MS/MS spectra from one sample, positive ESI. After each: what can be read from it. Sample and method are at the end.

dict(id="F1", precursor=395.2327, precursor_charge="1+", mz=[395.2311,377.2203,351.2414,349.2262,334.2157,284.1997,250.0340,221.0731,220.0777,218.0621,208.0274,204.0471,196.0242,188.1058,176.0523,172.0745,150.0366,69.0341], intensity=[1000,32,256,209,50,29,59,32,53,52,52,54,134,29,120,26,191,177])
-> Tentative composition C24H31N2O3+. Estimated probability 0.53. Elutes at 2277 s.
Peaks: 395.2311 C24H31N2O3+ precursor; 377.2203 C24H29N2O2+; 351.2414 C23H31N2O+; 349.2262 C23H29N2O+; 334.2157 C23H28NO+; 284.1997 C19H26NO+; 188.1058 C12H14NO+; 172.0745 C11H10NO+; 69.0341 C4H5O+

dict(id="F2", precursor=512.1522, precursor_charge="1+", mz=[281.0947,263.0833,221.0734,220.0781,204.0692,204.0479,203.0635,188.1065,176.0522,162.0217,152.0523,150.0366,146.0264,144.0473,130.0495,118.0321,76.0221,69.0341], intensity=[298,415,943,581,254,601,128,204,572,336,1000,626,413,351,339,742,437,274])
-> Tentative composition C22H30N3O7S2+. Estimated probability 0.62. Elutes at 2294 s.
Peaks: 221.0734 C11H13N2OS+; 220.0781 C12H14NOS+; 204.0692 C8H14NO3S+; 204.0479 C11H10NOS+; 203.0635 C11H11N2S+; 188.1065 C12H14NO+; 176.0522 C10H10NS+; 162.0217 C5H8NO3S+; 152.0523 C8H10NS+; 150.0366 C8H8NS+; 146.0264 C5H8NO2S+; 144.0473 C6H10NOS+; 130.0495 C5H8NO3+; 118.0321 C4H8NOS+; 76.0221 C2H6NS+; 69.0341 C4H5O+

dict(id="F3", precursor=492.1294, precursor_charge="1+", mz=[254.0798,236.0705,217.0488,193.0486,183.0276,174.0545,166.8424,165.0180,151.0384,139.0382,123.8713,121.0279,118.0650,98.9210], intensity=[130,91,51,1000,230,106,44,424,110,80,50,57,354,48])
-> Tentative composition C26H22NO9+. Estimated probability 0.61. Elutes at 2301 s.
Peaks: 254.0798 C15H12NO3+; 236.0705 C15H10NO2+; 217.0488 C12H9O4+; 193.0486 C10H9O4+; 183.0276 C8H7O5+; 174.0545 C10H8NO2+; 165.0180 C8H5O4+; 151.0384 C8H7O3+; 139.0382 C7H7O3+; 121.0279 C7H5O2+; 118.0650 C8H8N+

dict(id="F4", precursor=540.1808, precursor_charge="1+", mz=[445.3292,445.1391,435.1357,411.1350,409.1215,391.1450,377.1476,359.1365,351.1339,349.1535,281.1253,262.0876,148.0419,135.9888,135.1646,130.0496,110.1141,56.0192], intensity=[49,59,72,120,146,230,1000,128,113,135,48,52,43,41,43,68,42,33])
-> Tentative composition C27H30N3O7S+. Estimated probability 0.68. Elutes at 2305 s.
Peaks: 411.1350 C22H23N2O4S+; 409.1215 C22H21N2O4S+; 377.1476 C22H21N2O4+; 359.1365 C22H19N2O3+; 351.1339 C20H19N2O4+; 349.1535 C21H21N2O3+; 262.0876 C14H16NO2S+; 148.0419 C5H10NO2S+; 130.0496 C5H8NO3+

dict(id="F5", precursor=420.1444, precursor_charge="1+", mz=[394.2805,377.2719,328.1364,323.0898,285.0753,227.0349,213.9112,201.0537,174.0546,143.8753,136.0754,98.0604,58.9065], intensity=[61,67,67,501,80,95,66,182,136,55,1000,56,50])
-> Candidate ion formulas, none certain: C24H22NO6+ 0.64. If C24H22NO6+: assigned ions: 323.0898 C19H15O5+, 285.0753 C16H13O5+, 201.0537 C12H9O3+, 174.0546 C10H8NO2+, 136.0754 C8H10NO+, 98.0604 C5H8NO+. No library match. Elutes at 2311 s.

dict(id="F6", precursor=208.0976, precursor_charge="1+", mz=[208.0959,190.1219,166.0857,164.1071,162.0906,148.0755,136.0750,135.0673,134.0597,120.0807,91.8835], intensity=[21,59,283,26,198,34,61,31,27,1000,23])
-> Tentatively N-acetylphenylalanine, CC(=O)NC(Cc1ccccc1)C(=O)O (C11H13NO3, [M+H]+). Estimated probability 0.61. Elutes at 2312 s.
Peaks: 208.0959 C11H14NO3+ precursor; 166.0857 C9H12NO2+; 162.0906 C10H12NO+; 136.0750 C8H10NO+; 120.0807 C8H10N+
Candidates for C11H13NO3 [M+H]+, with the chance of each: N-acetylphenylalanine, CC(=O)NC(Cc1ccccc1)C(=O)O 0.61; something else 0.39

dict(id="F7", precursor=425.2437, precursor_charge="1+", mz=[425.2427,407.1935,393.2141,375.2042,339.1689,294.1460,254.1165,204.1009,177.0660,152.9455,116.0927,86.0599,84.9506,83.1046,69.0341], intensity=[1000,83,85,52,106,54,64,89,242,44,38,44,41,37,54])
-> Tentative composition C25H33N2O4+. Estimated probability 0.79. Elutes at 2314 s.
Peaks: 425.2427 C25H33N2O4+ precursor; 393.2141 C24H29N2O3+; 375.2042 C24H27N2O2+; 339.1689 C20H23N2O3+; 254.1165 C16H16NO2+; 204.1009 C12H14NO2+; 177.0660 C9H9N2O2+; 86.0599 C4H8NO+; 69.0341 C4H5O+

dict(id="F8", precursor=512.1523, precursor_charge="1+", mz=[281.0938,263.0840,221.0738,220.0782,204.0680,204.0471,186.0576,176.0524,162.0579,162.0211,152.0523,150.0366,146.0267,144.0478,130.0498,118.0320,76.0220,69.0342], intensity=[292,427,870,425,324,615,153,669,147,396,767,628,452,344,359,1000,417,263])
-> Tentative composition C22H30N3O7S2+. Estimated probability 0.62. Elutes at 2320 s.
Peaks: 221.0738 C11H13N2OS+; 220.0782 C12H14NOS+; 204.0680 C8H14NO3S+; 204.0471 C11H10NOS+; 186.0576 C8H12NO2S+; 176.0524 C10H10NS+; 162.0579 C6H12NO2S+; 162.0211 C5H8NO3S+; 152.0523 C8H10NS+; 150.0366 C8H8NS+; 146.0267 C5H8NO2S+; 144.0478 C6H10NOS+; 130.0498 C5H8NO3+; 118.0320 C4H8NOS+; 76.0220 C2H6NS+; 69.0342 C4H5O+

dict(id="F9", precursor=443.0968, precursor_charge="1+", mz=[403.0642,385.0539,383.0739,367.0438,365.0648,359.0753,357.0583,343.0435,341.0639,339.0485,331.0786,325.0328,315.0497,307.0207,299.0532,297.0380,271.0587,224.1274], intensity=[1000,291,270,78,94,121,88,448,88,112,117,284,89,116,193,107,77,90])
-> Ion C22H19O10+, likely [M+H]+ of C22H18O10; structure open. Estimated probability 0.71. Elutes at 2329 s.
Peaks: 403.0642 C19H15O10+; 385.0539 C19H13O9+; 383.0739 C20H15O8+; 367.0438 C19H11O8+; 365.0648 C20H13O7+; 359.0753 C18H15O8+; 357.0583 C18H13O8+; 343.0435 C17H11O8+; 341.0639 C18H13O7+; 339.0485 C18H11O7+; 331.0786 C17H15O7+; 325.0328 C17H9O7+; 315.0497 C16H11O7+; 299.0532 C16H11O6+; 297.0380 C16H9O6+; 271.0587 C15H11O5+

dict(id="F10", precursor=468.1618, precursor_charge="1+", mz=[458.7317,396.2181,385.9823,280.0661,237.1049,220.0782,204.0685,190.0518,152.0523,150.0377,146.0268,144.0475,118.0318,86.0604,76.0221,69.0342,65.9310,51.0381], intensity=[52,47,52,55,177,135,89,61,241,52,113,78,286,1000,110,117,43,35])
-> Small ions: 86.0604 C4H8NO+, 69.0342 C4H5O+. Candidate ion formulas, none certain: C21H30N3O5S2+ 0.08. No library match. Elutes at 2330 s.

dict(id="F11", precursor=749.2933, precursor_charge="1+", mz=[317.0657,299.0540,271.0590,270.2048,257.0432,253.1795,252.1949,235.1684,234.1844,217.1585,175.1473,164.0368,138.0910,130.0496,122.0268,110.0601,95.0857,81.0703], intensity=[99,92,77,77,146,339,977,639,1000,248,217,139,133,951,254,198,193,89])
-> Small ions: 130.0496 C5H8NO3+, 110.0601 C6H8NO+, 95.0857 C7H11+, 81.0703 C6H9+. Formula: undetermined. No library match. Elutes at 2361 s.

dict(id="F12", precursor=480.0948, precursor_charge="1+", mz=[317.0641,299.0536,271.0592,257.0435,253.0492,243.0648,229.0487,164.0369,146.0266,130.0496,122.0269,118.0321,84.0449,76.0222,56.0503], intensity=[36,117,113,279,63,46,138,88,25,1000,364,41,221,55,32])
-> Small ions: 130.0496 C5H8NO3+, 84.0449 C4H6NO+. Possible markers: 84.0449 (glutamate or glutamine fragment). Candidate ion formulas, none certain: C21H22NO10S+ 0.30. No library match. Elutes at 2361 s.

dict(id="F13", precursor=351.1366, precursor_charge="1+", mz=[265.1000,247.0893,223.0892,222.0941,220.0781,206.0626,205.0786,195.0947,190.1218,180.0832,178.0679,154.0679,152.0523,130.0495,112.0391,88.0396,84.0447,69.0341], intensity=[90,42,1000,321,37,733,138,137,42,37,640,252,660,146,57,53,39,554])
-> Neutral losses: C5H7NO3 to 222.0941, C6H10O4 to 205.0786. Small ions: 130.0495 C5H8NO3+, 112.0391 C5H6NO2+, 88.0396 C3H6NO2+, 69.0341 C4H5O+. Candidate ion formulas, none certain: C17H23N2O4S+ 0.40. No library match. Elutes at 2380 s.

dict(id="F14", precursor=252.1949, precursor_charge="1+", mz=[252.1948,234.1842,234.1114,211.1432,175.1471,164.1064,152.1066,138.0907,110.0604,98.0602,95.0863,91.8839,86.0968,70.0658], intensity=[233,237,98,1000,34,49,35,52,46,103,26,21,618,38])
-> Tentative composition C15H26NO2+. Elutes at 2389 s.

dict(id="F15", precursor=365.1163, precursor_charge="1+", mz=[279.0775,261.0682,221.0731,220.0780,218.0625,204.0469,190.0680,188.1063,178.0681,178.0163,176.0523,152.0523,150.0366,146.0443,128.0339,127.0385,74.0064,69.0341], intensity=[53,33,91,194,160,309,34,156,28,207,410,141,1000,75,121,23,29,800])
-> Tentative composition C17H21N2O5S+. Estimated probability 0.63. Elutes at 2395 s.
Peaks: 221.0731 C11H13N2OS+; 220.0780 C12H14NOS+; 218.0625 C12H12NOS+; 204.0469 C11H10NOS+; 188.1063 C12H14NO+; 178.0163 C5H8NO4S+; 176.0523 C10H10NS+; 152.0523 C8H10NS+; 150.0366 C8H8NS+; 146.0443 C5H8NO4+; 128.0339 C5H6NO3+; 69.0341 C4H5O+

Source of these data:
Organism or sample type: Streptomyces coelicolor
MS platform: Diones UltiMate 3000
Preparation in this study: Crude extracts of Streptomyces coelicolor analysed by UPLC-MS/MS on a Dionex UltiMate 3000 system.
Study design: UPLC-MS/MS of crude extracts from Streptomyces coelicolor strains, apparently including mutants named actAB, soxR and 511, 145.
Title: Streptomyces data August 2019
MassIVE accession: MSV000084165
